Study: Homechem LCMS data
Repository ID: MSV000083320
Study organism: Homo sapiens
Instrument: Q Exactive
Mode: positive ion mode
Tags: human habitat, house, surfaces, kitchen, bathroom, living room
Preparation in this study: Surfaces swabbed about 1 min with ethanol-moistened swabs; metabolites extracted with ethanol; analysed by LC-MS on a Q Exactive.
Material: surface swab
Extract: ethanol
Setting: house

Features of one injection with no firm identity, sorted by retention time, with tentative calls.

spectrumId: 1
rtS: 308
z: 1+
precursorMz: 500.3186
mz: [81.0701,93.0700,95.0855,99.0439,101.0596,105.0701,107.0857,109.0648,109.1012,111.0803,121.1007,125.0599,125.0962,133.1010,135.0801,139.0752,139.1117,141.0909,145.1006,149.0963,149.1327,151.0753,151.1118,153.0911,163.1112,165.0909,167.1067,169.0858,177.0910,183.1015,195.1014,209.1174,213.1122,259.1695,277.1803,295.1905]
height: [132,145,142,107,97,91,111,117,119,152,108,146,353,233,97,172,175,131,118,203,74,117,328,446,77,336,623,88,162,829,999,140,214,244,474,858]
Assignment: Low-mass fragments fit 151.1118 C10H15O+, 149.1327 C11H17+, 149.0963 C10H13O+, 145.1006 C11H13+, 139.1117 C9H15O+, 133.1010 C10H13+, 125.0962 C8H13O+, 125.0599 C7H9O2+, 121.1007 C9H13+, 109.1012 C8H13+, 109.0648 C7H9O+, 107.0857 C8H11+, 105.0701 C8H9+, 95.0855 C7H11+, 93.0700 C7H9+, 81.0701 C6H9+.

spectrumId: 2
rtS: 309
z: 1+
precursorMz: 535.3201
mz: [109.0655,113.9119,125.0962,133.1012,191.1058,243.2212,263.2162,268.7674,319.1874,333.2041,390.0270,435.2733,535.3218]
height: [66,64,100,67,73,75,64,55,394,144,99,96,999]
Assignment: Low-mass fragments fit 133.1012 C10H13+, 125.0962 C8H13O+, 109.0655 C7H9O+.

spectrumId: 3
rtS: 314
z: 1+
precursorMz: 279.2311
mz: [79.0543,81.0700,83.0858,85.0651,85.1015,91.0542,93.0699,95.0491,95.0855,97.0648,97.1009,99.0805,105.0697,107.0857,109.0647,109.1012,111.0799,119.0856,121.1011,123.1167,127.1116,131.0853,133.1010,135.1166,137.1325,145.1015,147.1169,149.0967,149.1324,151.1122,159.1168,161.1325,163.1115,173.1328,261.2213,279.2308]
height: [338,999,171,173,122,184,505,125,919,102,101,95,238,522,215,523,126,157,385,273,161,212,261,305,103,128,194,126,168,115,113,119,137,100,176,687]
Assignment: Likely the lipid FA 18:3 (C18H30O2, [M+H]+).
Peak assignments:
m/z 79.0543 C6H7+
m/z 81.0700 C6H9+
m/z 83.0858 C6H11+
m/z 85.0651 C5H9O+
m/z 85.1015 C6H13+
m/z 91.0542 C7H7+
m/z 93.0699 C7H9+
m/z 95.0491 C6H7O+
m/z 95.0855 C7H11+
m/z 97.0648 C6H9O+
m/z 97.1009 C7H13+
m/z 99.0805 C6H11O+
m/z 105.0697 C8H9+
m/z 107.0857 C8H11+
m/z 109.0647 C7H9O+
m/z 109.1012 C8H13+
m/z 111.0799 C7H11O+
m/z 119.0856 C9H11+
m/z 121.1011 C9H13+
m/z 123.1167 C9H15+
m/z 127.1116 C8H15O+
m/z 131.0853 C10H11+
m/z 133.1010 C10H13+
m/z 135.1166 C10H15+
m/z 137.1325 C10H17+
m/z 145.1015 C11H13+
m/z 147.1169 C11H15+
m/z 149.0967 C10H13O+
m/z 149.1324 C11H17+
m/z 151.1122 C10H15O+
m/z 161.1325 C12H17+
m/z 163.1115 C11H15O+
m/z 261.2213 C18H29O+ (H2O lost)
m/z 279.2308 precursor

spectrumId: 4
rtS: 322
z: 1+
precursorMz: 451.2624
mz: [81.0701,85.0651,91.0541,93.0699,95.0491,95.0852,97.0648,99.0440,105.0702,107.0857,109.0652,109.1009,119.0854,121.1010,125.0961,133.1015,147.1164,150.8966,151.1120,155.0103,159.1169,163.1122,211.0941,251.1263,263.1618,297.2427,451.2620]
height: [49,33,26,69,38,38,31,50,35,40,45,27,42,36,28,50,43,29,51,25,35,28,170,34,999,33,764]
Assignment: Low-mass fragments fit 151.1120 C10H15O+, 99.0440 C5H7O2+, 93.0699 C7H9+.

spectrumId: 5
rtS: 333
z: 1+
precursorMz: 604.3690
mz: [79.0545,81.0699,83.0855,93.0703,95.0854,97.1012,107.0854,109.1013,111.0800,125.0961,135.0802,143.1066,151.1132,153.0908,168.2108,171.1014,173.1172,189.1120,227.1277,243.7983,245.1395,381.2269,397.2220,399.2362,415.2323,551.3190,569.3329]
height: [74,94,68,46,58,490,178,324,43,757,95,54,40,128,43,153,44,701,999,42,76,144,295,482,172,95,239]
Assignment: Tentative composition C30H54NO11+.
Peak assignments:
m/z 79.0545 C6H7+
m/z 81.0699 C6H9+
m/z 83.0855 C6H11+
m/z 93.0703 C7H9+
m/z 95.0854 C7H11+
m/z 97.1012 C7H13+
m/z 107.0854 C8H11+
m/z 109.1013 C8H13+
m/z 111.0800 C7H11O+
m/z 125.0961 C8H13O+
m/z 135.0802 C9H11O+
m/z 143.1066 C8H15O2+
m/z 153.0908 C9H13O2+
m/z 171.1014 C9H15O3+
m/z 173.1172 C9H17O3+
m/z 189.1120 C9H17O4+
m/z 227.1277 C12H19O4+
m/z 245.1395 C12H21O5+
m/z 381.2269 C21H33O6+
m/z 397.2220 C21H33O7+
m/z 399.2362 C21H35O7+
m/z 415.2323 C21H35O8+
m/z 551.3190 C30H47O9+ (2 H2O + NH3 lost)
m/z 569.3329 C30H49O10+ (H2O + NH3 lost)

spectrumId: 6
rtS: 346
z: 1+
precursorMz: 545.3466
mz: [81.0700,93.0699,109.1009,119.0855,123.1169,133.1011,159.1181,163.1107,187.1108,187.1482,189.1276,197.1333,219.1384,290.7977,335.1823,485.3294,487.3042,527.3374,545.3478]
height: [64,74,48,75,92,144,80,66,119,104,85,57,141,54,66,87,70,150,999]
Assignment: Tentative composition C32H49O7+.
Chance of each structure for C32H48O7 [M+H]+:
COC(=O)C=C1CC2CC(=O)OC(C=CC=CCCCCO)C(C)C=CC(C)CC3CCCC(CC(C1)O2)O3: 0.09
CC1(C(=O)O)CCC2(C)CCC3(C)C(=CC(=O)C4C5(C)CCC(O)C(C)(COCC(=O)O)C5CCC43C)C2C1: 0.05
none of these: 0.86
Peak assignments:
m/z 81.0700 C6H9+
m/z 93.0699 C7H9+
m/z 109.1009 C8H13+
m/z 119.0855 C9H11+
m/z 123.1169 C9H15+
m/z 133.1011 C10H13+
m/z 187.1108 C13H15O+
m/z 187.1482 C14H19+
m/z 189.1276 C13H17O+
m/z 197.1333 C15H17+
m/z 219.1384 C14H19O2+
m/z 487.3042 C29H43O6+ (C3H6O lost)
m/z 527.3374 C32H47O6+ (H2O lost)
m/z 545.3478 precursor

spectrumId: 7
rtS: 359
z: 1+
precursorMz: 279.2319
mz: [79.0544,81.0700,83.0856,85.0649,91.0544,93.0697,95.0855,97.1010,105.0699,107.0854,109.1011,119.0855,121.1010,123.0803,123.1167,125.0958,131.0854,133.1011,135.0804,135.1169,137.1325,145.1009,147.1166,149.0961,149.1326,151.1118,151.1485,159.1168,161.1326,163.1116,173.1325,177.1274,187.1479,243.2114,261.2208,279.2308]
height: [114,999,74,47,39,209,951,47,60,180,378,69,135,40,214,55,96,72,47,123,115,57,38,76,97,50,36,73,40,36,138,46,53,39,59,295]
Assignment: Likely the lipid FA 18:3 (C18H30O2, [M+H]+).
Peak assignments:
m/z 79.0544 C6H7+
m/z 81.0700 C6H9+
m/z 83.0856 C6H11+
m/z 85.0649 C5H9O+
m/z 93.0697 C7H9+
m/z 95.0855 C7H11+
m/z 97.1010 C7H13+
m/z 105.0699 C8H9+
m/z 107.0854 C8H11+
m/z 109.1011 C8H13+
m/z 119.0855 C9H11+
m/z 121.1010 C9H13+
m/z 123.0803 C8H11O+
m/z 123.1167 C9H15+
m/z 125.0958 C8H13O+
m/z 131.0854 C10H11+
m/z 133.1011 C10H13+
m/z 135.0804 C9H11O+
m/z 135.1169 C10H15+
m/z 137.1325 C10H17+
m/z 145.1009 C11H13+
m/z 149.0961 C10H13O+
m/z 149.1326 C11H17+
m/z 151.1118 C10H15O+
m/z 161.1326 C12H17+
m/z 177.1274 C12H17O+
m/z 261.2208 C18H29O+ (H2O lost)
m/z 279.2308 precursor

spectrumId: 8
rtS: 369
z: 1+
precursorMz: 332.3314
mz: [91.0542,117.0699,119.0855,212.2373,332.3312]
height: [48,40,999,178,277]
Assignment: Likely dodecyl-[(4-ethylphenyl)methyl]-dimethylazanium, CCCCCCCCCCCC[N+](C)(C)Cc1ccc(CC)cc1 or a close isomer (C23H42N, [M]+). Likely class: Benzene and substituted derivatives.
Chance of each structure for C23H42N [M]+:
dodecyl-[(4-ethylphenyl)methyl]-dimethylazanium, CCCCCCCCCCCC[N+](C)(C)Cc1ccc(CC)cc1: 0.72
none of these: 0.28
Peak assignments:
m/z 91.0542 C7H7+
m/z 119.0855 C9H11+
m/z 212.2373 C14H30N+
m/z 332.3312 precursor
